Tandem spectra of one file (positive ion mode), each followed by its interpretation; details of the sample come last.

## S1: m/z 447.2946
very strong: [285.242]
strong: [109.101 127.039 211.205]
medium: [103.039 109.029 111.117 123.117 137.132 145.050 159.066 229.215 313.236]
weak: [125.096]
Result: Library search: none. Formula: undetermined. Low-mass fragments fit 137.132 C10H17+, 127.039 C6H7O3+, 123.117 C9H15+, 111.117 C8H15+, 109.101 C8H13+, 109.029 C6H5O2+, 103.039 C4H7O3+. Eluted at 282 s.

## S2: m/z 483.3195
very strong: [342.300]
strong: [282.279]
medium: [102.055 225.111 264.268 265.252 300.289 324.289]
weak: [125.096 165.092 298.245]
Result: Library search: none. Formula: undetermined. Low-mass fragments fit 102.055 C4H8NO2+. Eluted at 282 s.

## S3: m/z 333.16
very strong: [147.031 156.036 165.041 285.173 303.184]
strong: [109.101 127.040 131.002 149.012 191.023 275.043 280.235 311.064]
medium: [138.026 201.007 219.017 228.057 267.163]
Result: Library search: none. Formula: undetermined. Low-mass fragments fit 127.040 C6H7O3+, 109.101 C8H13+. Eluted at 283 s.

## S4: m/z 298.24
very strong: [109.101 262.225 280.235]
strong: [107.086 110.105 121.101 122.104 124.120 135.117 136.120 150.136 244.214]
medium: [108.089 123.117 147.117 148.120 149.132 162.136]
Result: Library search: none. Formula: undetermined. Low-mass fragments fit 107.086 C8H11+. Eluted at 284 s.

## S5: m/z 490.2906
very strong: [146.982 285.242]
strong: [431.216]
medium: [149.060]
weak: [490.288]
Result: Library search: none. Formula: undetermined. Eluted at 286 s.

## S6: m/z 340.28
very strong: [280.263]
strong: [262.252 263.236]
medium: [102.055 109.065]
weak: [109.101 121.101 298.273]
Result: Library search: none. Formula: undetermined. Low-mass fragments fit 109.065 C7H9O+, 102.055 C4H8NO2+. Eluted at 294 s.

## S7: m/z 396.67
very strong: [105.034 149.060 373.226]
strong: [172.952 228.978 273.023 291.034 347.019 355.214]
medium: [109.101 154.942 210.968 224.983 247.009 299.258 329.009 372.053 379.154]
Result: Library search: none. Formula: undetermined. Low-mass fragments fit 109.101 C8H13+. Eluted at 295 s.

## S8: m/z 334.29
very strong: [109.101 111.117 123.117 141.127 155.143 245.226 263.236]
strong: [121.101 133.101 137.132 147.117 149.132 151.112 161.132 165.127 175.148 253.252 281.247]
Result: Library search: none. Formula: undetermined. Low-mass fragments fit 133.101 C10H13+, 123.117 C9H15+, 121.101 C9H13+, 111.117 C8H15+, 109.101 C8H13+. Eluted at 303 s.

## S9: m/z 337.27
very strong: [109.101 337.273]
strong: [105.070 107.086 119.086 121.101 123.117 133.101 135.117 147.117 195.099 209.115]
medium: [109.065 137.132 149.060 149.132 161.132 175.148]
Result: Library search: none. Formula: undetermined. Low-mass fragments fit 137.132 C10H17+, 135.117 C10H15+, 133.101 C10H13+, 123.117 C9H15+, 121.101 C9H13+, 119.086 C9H11+, 109.101 C8H13+, 109.065 C7H9O+, 107.086 C8H11+, 105.070 C8H9+. Eluted at 303 s.

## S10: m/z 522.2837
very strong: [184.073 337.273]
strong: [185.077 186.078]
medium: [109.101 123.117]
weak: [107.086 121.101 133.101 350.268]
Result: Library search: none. Formula: undetermined. Low-mass fragments fit 123.117 C9H15+, 109.101 C8H13+. Eluted at 305 s.

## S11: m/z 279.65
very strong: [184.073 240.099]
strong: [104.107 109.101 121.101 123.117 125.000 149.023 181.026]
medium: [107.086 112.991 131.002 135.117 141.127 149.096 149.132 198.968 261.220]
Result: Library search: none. Formula: undetermined. Eluted at 306 s.

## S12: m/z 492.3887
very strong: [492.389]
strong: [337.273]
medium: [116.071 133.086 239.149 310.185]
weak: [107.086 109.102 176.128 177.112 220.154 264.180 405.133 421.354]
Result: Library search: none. Formula: undetermined. Low-mass fragments fit 133.086 C6H13O3+, 116.071 C5H10NO2+, 109.102 C8H13+. Commonly read as 133.086 (polyethylene glycol unit), though other structures fit. Eluted at 307 s.

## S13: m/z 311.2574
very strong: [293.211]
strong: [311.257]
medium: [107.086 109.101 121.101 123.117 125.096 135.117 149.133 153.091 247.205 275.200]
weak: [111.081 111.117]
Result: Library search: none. Formula: undetermined. Low-mass fragments fit 149.133 C11H17+, 135.117 C10H15+, 125.096 C8H13O+, 123.117 C9H15+, 121.101 C9H13+, 109.101 C8H13+, 107.086 C8H11+. Eluted at 308 s.

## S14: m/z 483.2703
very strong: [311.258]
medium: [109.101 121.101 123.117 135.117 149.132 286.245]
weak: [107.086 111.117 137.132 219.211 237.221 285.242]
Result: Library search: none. Formula: undetermined. Low-mass fragments fit 149.132 C11H17+, 135.117 C10H15+, 123.117 C9H15+, 121.101 C9H13+, 109.101 C8H13+. Eluted at 308 s.

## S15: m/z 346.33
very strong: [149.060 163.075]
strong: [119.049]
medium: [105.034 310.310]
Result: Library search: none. Formula: undetermined. Eluted at 310 s.

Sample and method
The study covers: Homo sapiens, Felis catus
MS platform: qExactive
Method: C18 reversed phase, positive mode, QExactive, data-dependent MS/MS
Extract: 70% methanol swab extract
Dataset: Fermentation Festival Samples GNPS
